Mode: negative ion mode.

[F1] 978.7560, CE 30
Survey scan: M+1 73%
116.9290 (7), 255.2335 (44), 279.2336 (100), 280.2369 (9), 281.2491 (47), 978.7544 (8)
Likely formula C57H106NO9P ([M-H]-, ion C57H105NO9P-). (p = 0.99). It comes off at 7.2 min.
Ranked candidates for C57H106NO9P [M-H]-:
- CCCCCC=CCC=CCCCCCCCC(=O)OC(COC(=O)CCCCCCCCCCCCCCC)COP(=O)(O)OCCNC(=O)CCCCCCCCCC=CCCCCCC, p=0.19
- other, p=0.81
Peaks:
- m/z 255.2335 C16H31O2-
- m/z 279.2336 C18H31O2-
- m/z 281.2491 C18H33O2-
- m/z 978.7544 C57H105NO9P- (precursor)

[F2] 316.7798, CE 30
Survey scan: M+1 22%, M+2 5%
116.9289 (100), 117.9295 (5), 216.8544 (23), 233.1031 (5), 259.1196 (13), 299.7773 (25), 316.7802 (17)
Reads as inorganic or metal-containing ion. (p = 0.80). It comes off at 7.3 min.

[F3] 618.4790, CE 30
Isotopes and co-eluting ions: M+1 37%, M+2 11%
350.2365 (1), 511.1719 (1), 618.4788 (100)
The ion is C34H68NO6S-. This scan alone may not settle the call. It comes off at 7.3 min.

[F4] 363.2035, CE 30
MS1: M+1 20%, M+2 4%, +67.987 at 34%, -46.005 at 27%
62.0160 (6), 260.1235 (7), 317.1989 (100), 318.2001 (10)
Ion formula probably C17H31O8-. (p = 0.60). It comes off at 7.3 min.
Peaks:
- m/z 317.1989 C16H29O6-

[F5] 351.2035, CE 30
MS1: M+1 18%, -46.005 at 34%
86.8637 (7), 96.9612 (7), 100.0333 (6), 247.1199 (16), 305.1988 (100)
The ion is C16H31O8-. This scan alone may not settle the call. (p = 0.90). It comes off at 7.3 min.
Peaks:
- m/z 247.1199 C11H19O6-
- m/z 305.1988 C15H29O6-

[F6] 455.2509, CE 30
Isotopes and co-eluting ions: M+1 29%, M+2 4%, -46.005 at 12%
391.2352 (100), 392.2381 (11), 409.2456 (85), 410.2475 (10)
Precursor loses CH2O2 to 409.2456, CH2O2 + H2O to 391.2352. No confident formula. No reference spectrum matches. It comes off at 7.3 min.

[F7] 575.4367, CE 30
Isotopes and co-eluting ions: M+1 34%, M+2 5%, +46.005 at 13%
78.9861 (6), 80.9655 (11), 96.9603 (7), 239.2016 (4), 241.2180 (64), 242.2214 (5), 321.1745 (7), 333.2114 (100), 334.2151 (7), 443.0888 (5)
Ranked ion formulas (unconfirmed): C32H63O6S- (70% of fragment height). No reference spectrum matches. It comes off at 7.3 min.

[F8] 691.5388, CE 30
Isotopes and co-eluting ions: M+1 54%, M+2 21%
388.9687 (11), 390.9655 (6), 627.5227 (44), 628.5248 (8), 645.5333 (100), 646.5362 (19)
Reads as inorganic or metal-containing ion. (p = 0.80). It comes off at 7.3 min.

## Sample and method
Instrument: Thermo Orbitrap Exploris 120
Group: thermophile
Material: sterilized milk culture
Method: negative ion mode
Strain: isolate GR1
Treatment: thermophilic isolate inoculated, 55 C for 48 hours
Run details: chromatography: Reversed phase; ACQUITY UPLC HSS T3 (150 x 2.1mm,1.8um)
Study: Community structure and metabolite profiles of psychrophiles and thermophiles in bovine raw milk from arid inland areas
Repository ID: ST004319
